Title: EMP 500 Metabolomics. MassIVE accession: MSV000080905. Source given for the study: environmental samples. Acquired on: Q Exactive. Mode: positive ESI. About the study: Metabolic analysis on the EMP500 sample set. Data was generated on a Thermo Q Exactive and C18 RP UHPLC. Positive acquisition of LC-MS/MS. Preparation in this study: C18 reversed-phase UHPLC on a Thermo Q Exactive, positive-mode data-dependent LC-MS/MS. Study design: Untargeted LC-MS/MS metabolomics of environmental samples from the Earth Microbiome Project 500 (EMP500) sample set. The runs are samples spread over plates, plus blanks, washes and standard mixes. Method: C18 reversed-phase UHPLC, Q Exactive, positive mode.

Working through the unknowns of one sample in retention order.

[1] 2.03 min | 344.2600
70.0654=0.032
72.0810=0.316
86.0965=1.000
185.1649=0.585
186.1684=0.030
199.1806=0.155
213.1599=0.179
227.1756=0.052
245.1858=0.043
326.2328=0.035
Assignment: Fragments with one fitting formula: 86.0965 C5H12N+, 72.0810 C4H10N+.

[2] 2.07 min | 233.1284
72.0812=0.054 (C4H10N+)
89.0599=0.050
107.0858=0.052 (C8H11+)
111.0441=0.197 (C6H7O2+)
121.0649=0.055 (C8H9O+)
129.0546=0.085
130.0653=0.695 (C9H8N+)
133.1015=0.055 (C10H13+)
151.1121=0.052 (C10H15O+)
155.0704=0.373
156.0810=0.773 (C11H10N+)
157.0849=0.050
159.0918=0.146 (C10H11N2+)
160.0759=0.181 (C10H10NO+)
173.0813=0.496
174.0915=0.316 (C11H12NO+)
177.1024=0.087 (C10H13N2O+)
187.0867=0.072 (C11H11N2O+)
199.0966=0.067
215.1189=0.088 (C13H15N2O+)
217.1074=1.000
233.1292=0.114 (C13H17N2O2+ (precursor))
Assignment: Ion formula probably C13H17N2O2+. (p = 0.62).
Ranked candidates for C13H16N2O2 [M+H]+: 0.26 N-acetyl-l-tryptophanol, CC(=O)NC(CO)Cc1c[nH]c2ccccc12; 0.74 none of these

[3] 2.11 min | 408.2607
72.0811=0.436 (C4H10N+)
82.0653=0.071 (C5H8N+)
86.0966=0.327 (C5H12N+)
99.0918=1.000 (C5H11N2+)
100.0758=0.113 (C5H10NO+)
102.0551=0.041 (C4H8NO2+)
120.0809=0.090 (C8H10N+)
141.1136=0.157 (C6H13N4+)
142.0977=0.104 (C6H12N3O+)
166.0864=0.071 (C9H12NO2+)
190.1228=0.441 (C12H16NO+)
215.1393=0.125 (C10H19N2O3+)
218.1178=0.126 (C13H16NO2+)
231.1136=0.040
243.1343=0.072 (C11H19N2O4+)
277.1180=0.035
316.2019=0.142 (C18H26N3O2+)
358.2242=0.576 (C19H28N5O2+)
359.2275=0.048
376.2349=0.661 (C19H30N5O3+)
377.2375=0.067
408.2610=0.119 (C20H34N5O4+ (precursor))
Assignment: Ion formula probably C20H34N5O4+. (p = 0.53)

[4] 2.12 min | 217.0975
72.0447=0.303 (C3H6NO+)
72.0812=0.055
81.0700=0.051 (C6H9+)
88.0392=0.059 (C3H6NO2+)
93.0702=0.051 (C7H9+)
95.0855=0.046
100.0394=1.000 (C4H6NO2+)
111.0442=0.100 (C6H7O2+)
118.0652=0.397 (C8H8N+)
129.0547=0.056
130.0652=0.215 (C9H8N+)
139.0755=0.148 (C8H11O2+)
144.0447=0.069 (C9H6NO+)
155.0703=0.155
157.0762=0.357 (C10H9N2+)
158.0603=0.513 (C10H8NO+)
158.1542=0.055
171.0919=0.104 (C11H11N2+)
173.0815=0.144
175.0868=0.854 (C10H11N2O+)
189.0665=0.048 (C10H9N2O2+)
199.0856=0.043
Assignment: [M+H]+ of C12H12N2O2; best candidate, uncertain: N-Acetyl-beta-oxotryptamine, CC(=O)NCC(=O)c1c[nH]c2ccccc12. (p = 0.66).
Ranked candidates for C12H12N2O2 [M+H]+: 0.66 N-Acetyl-beta-oxotryptamine, CC(=O)NCC(=O)c1c[nH]c2ccccc12; 0.04 N-[(1S)-1-(1H-indol-3-yl)-2-oxoethyl]acetamide, CC(=O)NC(C=O)c1c[nH]c2ccccc12; 0.30 none of these

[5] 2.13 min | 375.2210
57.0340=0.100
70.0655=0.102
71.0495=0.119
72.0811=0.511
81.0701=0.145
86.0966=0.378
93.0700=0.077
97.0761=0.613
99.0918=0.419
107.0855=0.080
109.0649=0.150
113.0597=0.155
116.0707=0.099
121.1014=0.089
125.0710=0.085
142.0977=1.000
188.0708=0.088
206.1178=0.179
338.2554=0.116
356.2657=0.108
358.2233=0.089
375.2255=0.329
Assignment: Fragments with one fitting formula: 125.0710 C6H9N2O+, 121.1014 C9H13+, 116.0707 C5H10NO2+, 109.0649 C7H9O+, 107.0855 C8H11+, 99.0918 C5H11N2+, 97.0761 C5H9N2+, 93.0700 C7H9+, 86.0966 C5H12N+, 81.0701 C6H9+, 72.0811 C4H10N+, 71.0495 C4H7O+, 70.0655 C4H8N+, 57.0340 C3H5O+.

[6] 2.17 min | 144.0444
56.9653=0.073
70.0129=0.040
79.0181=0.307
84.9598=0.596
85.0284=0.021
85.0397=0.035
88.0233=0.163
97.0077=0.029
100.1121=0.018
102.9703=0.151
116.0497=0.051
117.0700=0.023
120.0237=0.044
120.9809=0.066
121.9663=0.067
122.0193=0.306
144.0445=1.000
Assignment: Ion formula probably C9H6NO+.

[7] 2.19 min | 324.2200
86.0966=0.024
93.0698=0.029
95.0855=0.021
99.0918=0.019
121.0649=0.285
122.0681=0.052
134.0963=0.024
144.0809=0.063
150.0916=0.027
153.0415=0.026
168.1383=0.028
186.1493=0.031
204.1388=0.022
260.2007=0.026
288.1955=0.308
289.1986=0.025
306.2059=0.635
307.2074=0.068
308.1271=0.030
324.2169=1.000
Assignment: Fragments with one fitting formula: 121.0649 C8H9O+.

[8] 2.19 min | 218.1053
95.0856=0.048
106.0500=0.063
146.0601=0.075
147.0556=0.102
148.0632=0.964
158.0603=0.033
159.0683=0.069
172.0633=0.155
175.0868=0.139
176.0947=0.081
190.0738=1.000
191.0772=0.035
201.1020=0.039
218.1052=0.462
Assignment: Neutral losses: C2H4 to 190.0738, C2H6O to 172.0633.

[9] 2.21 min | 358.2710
72.0811=0.036
86.0966=1.000 (C5H12N+)
89.0598=0.097
121.0650=0.037
133.0861=0.037
199.1806=0.397 (C11H23N2O+)
227.1755=0.147 (C12H23N2O2+)
245.1858=0.047 (C12H25N2O3+)
Assignment: C18H36N3O4+; most likely C18H35N3O4 as [M+H]+. No structure assigned. (p = 0.97).
Ranked candidates for C18H35N3O4 [M+H]+: 0.15 Leu-leu-leu, CC(C)CC(N)C(=O)NC(CC(C)C)C(=O)NC(CC(C)C)C(=O)O; 0.04 Ile-Ile-Ile, CCC(C)C(N)C(=O)NC(C(=O)NC(C(=O)O)C(C)CC)C(C)CC; 0.81 none of these

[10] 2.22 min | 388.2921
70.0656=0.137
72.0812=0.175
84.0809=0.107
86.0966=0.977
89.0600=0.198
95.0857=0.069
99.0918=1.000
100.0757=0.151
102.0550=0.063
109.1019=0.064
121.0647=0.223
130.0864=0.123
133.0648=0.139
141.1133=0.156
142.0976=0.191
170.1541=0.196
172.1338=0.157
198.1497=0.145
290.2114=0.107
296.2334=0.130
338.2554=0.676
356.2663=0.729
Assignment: Candidate ion formulas, none certain: C18H38N5O4+ (100% of fragment height). Neutral losses: CH4O to 356.2663. Fragments with one fitting formula: 172.1338 C9H18NO2+, 142.0976 C6H12N3O+, 141.1133 C6H13N4+, 130.0864 C6H12NO2+, 109.1019 C8H13+, 102.0550 C4H8NO2+, 99.0918 C5H11N2+, 95.0857 C7H11+, 89.0600 C4H9O2+, 86.0966 C5H12N+, 84.0809 C5H10N+, 72.0812 C4H10N+, 70.0656 C4H8N+.

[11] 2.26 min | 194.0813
94.0652=0.490 (C6H8N+)
101.0234=0.078 (C4H5O3+)
130.0653=0.204 (C9H8N+)
135.0441=0.053 (C8H7O2+)
148.0758=1.000 (C9H10NO+)
149.0793=0.046
176.0708=0.243 (C10H10NO2+)
Assignment: [M+H]+ of C10H11NO3; best candidate, uncertain: 4-Anilino-4-oxobutanoic acid, O=C(O)CCC(=O)Nc1ccccc1. (p = 0.57).
Ranked candidates for C10H11NO3 [M+H]+: 0.57 4-Anilino-4-oxobutanoic acid, O=C(O)CCC(=O)Nc1ccccc1; 0.43 none of these

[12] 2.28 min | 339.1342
86.0965=0.075 (C5H12N+)
99.0917=0.049 (C5H11N2+)
120.0809=0.049 (C8H10N+)
121.0650=0.040
130.0653=0.452 (C9H8N+)
132.0444=0.160 (C8H6NO+)
146.0606=0.069 (C9H8NO+)
148.0759=0.176 (C9H10NO+)
158.0602=0.423 (C10H8NO+)
170.0603=0.406 (C11H8NO+)
172.0759=0.043 (C11H10NO+)
174.0917=0.041 (C11H12NO+)
176.0708=1.000 (C10H10NO2+)
177.0749=0.066
275.1178=0.069 (C18H15N2O+)
303.1121=0.097 (C19H15N2O2+)
310.2373=0.042
320.1860=0.039
321.1711=0.056
321.2162=0.075
322.2380=0.078
339.1392=0.069
Assignment: C19H19N2O4+; most likely C19H18N2O4 as [M+H]+. No structure assigned. (p = 0.86).
Ranked candidates for C19H18N2O4 [M+H]+: 0.14 O=C1Nc2ccccc2C1(O)CC(O)Cc1c[nH]c2ccc(O)cc12 (in silico); 0.04 2-[5-(2-carboxyphenyl)iminopentylideneamino]benzoic acid, O=C(O)c1ccccc1N=CCCCC=Nc1ccccc1C(=O)O; 0.03 O=C1Nc2ccccc2C1(O)CCCC1(O)C(=O)Nc2ccccc21 (in silico); 0.79 none of these

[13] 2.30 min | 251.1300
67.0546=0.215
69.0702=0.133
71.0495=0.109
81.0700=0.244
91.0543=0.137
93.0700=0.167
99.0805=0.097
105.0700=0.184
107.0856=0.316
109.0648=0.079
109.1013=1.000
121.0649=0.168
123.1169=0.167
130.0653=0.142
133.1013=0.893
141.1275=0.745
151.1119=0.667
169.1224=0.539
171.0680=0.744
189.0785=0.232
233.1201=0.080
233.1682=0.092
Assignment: Candidate ion formulas, none certain: C11H23O4S+ (81% of fragment height). The first would be C11H22O4S as [M+H]+. Under C11H23O4S+: assigned ions: 233.1201 C11H21O3S+, 169.1224 C10H17O2+, 151.1119 C10H15O+, 141.1275 C9H17O+, 133.1013 C10H13+, 123.1169 C9H15+, 121.0649 C8H9O+, 109.1013 C8H13+, 109.0648 C7H9O+, 107.0856 C8H11+, 105.0700 C8H9+, 99.0805 C6H11O+, 93.0700 C7H9+, 91.0543 C7H7+, 81.0700 C6H9+, 71.0495 C4H7O+, 69.0702 C5H9+, 67.0546 C5H7+.

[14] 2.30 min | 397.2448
70.0655=0.490 (C4H8N+)
86.0602=0.039
98.0602=0.097 (C5H8NO+)
100.1121=0.901 (C6H14N+)
112.0758=1.000 (C6H10NO+)
114.0551=0.082 (C5H8NO2+)
115.0867=0.167 (C5H11N2O+)
157.0974=0.538 (C7H13N2O2+)
228.1344=0.056 (C10H18N3O3+)
270.1447=0.282 (C12H20N3O4+)
397.2442=0.094 (C19H33N4O5+ (precursor))
Assignment: Ion formula probably C19H33N4O5+. (p = 0.70)

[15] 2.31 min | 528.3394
58.0656=0.046 (C3H8N+)
70.0655=0.436 (C4H8N+)
72.0812=0.036
86.0603=0.034
86.0966=0.063 (C5H12N+)
98.0602=0.082 (C5H8NO+)
100.1121=1.000 (C6H14N+)
112.0758=0.891 (C6H10NO+)
113.0791=0.031
114.0550=0.075 (C5H8NO2+)
115.0867=0.255 (C5H11N2O+)
157.0974=0.553 (C7H13N2O2+)
200.1395=0.054 (C9H18N3O2+)
228.1342=0.070 (C10H18N3O3+)
259.2018=0.090 (C13H27N2O3+)
270.1448=0.441 (C12H20N3O4+)
397.2450=0.530 (C19H33N4O5+)
398.2487=0.054
Assignment: C25H46N5O7+; most likely C25H45N5O7 as [M+H]+. No structure assigned. This scan alone may not settle the call. (p = 0.85)

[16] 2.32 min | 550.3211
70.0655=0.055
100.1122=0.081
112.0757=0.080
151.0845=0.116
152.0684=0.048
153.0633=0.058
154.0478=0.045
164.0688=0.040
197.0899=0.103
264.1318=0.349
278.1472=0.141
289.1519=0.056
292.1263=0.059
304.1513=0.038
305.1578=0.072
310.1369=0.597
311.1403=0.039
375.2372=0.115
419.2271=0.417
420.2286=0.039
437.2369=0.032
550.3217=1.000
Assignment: Fragments with one fitting formula: 100.1122 C6H14N+, 70.0655 C4H8N+.

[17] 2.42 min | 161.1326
55.0548=0.068 (C4H7+)
67.0547=0.071 (C5H7+)
69.0703=0.080 (C5H9+)
79.0545=0.072 (C6H7+)
81.0700=0.153 (C6H9+)
84.9598=0.164
91.0542=0.360 (C7H7+)
93.0697=0.131 (C7H9+)
95.0855=0.064 (C7H11+)
105.0699=0.518 (C8H9+)
107.0856=0.060 (C8H11+)
117.0702=0.051 (C9H9+)
118.0652=0.181
119.0857=0.791 (C9H11+)
132.0805=0.054
133.1013=0.535 (C10H13+)
134.0601=0.065
137.9871=0.074
138.9864=0.069
139.0465=0.132
144.0809=0.914
161.1327=1.000 (C12H17+ (precursor))
Assignment: The ion is C12H17+. (p = 0.99)

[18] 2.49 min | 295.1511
67.0546=0.088 (C5H7+)
69.0701=0.029 (C5H9+)
79.0545=0.036 (C6H7+)
81.0701=0.163 (C6H9+)
83.0857=0.026 (C6H11+)
93.0699=0.086 (C7H9+)
95.0856=0.170 (C7H11+)
105.0698=0.031 (C8H9+)
107.0856=0.073 (C8H11+)
109.1013=0.104 (C8H13+)
119.0855=0.035 (C9H11+)
121.1014=0.091 (C9H13+)
123.1169=0.040 (C9H15+)
133.1013=0.042 (C10H13+)
135.1169=0.071 (C10H15+)
147.1168=0.034 (C11H15+)
149.1327=0.034 (C11H17+)
159.1168=0.029 (C12H15+)
161.1326=0.025 (C12H17+)
253.0857=0.030
277.2169=0.046
295.1512=1.000 (C14H24NaO5+ (precursor))
Assignment: Ion formula probably C14H24NaO5+. (p = 0.52)

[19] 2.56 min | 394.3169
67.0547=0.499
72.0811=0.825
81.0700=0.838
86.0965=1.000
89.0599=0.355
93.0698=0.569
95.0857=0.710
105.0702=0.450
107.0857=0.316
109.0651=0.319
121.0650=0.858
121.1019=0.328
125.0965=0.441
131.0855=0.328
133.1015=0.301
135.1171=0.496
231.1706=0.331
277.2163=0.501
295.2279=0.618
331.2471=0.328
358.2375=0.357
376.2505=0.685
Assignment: Candidate ion formulas, none certain: C20H44NO6+ (86% of fragment height). Under C20H44NO6+: fragments: 331.2471 C18H35O5+, 295.2279 C18H31O3+, 277.2163 C18H29O2+, 135.1171 C10H15+, 133.1015 C10H13+, 131.0855 C10H11+, 125.0965 C8H13O+, 121.1019 C9H13+, 121.0650 C8H9O+, 109.0651 C7H9O+, 107.0857 C8H11+, 105.0702 C8H9+, 95.0857 C7H11+, 93.0698 C7H9+, 89.0599 C4H9O2+, 81.0700 C6H9+, 67.0547 C5H7+.

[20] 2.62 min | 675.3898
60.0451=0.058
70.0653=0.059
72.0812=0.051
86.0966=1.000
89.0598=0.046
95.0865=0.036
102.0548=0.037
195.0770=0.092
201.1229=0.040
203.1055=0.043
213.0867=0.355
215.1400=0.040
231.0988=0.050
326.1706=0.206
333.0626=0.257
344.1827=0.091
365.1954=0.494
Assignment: Fragments with one fitting formula: 86.0966 C5H12N+, 72.0812 C4H10N+, 70.0653 C4H8N+, 60.0451 C2H6NO+.

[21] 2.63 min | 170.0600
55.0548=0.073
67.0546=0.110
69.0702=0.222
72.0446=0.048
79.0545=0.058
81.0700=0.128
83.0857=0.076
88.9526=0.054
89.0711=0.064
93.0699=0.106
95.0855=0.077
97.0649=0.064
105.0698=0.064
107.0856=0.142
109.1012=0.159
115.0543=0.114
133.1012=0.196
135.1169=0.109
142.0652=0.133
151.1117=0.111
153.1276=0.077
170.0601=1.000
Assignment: Ion formula probably C11H8NO+.

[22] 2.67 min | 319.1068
86.0966=0.077
93.0700=0.031
95.0857=0.037
130.0653=0.327 (C9H8N+)
132.0445=0.458 (C8H6NO+)
143.0732=0.057
146.0237=0.115
146.0600=0.059 (C9H8NO+)
158.0603=1.000 (C10H8NO+)
159.0639=0.044
174.0550=0.047 (C10H8NO2+)
182.0603=0.130 (C12H8NO+)
255.0916=0.085 (C18H11N2+)
273.1018=0.092 (C18H13N2O+)
275.1172=0.069 (C18H15N2O+)
283.0864=0.079 (C19H11N2O+)
291.1121=0.076 (C18H15N2O2+)
301.0969=0.804 (C19H13N2O2+)
301.1324=0.031
302.0999=0.075
319.1087=0.032 (C19H15N2O3+ (precursor))
Assignment: C19H15N2O3+; most likely C19H14N2O3 as [M+H]+. No structure assigned. (p = 0.79)
